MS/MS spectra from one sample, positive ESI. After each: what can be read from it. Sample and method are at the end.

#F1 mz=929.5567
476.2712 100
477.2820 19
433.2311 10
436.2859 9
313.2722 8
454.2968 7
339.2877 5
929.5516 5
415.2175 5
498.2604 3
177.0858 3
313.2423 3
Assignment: Ion formula probably C42H88N2NaO14P2+. Eluted at 6.7 min.

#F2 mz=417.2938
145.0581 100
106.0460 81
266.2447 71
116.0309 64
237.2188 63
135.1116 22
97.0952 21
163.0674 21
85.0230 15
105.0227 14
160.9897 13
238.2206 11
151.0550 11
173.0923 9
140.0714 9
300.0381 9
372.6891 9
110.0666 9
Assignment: Low-mass fragments fit 135.1116 C5H15N2O2+. Eluted at 6.5 min.

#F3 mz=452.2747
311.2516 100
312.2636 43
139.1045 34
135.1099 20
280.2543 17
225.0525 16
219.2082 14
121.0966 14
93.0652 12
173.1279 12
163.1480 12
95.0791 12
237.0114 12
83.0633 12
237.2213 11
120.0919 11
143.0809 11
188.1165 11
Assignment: The ion is C21H43NO7P+. This scan alone may not settle the call. Eluted at 6.1 min.

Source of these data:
Source: Homo sapiens
Acquired on: maXis
Study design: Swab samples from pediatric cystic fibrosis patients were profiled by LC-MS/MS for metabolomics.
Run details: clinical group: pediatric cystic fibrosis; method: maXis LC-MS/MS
Dataset: Pediatric CF samples
MassIVE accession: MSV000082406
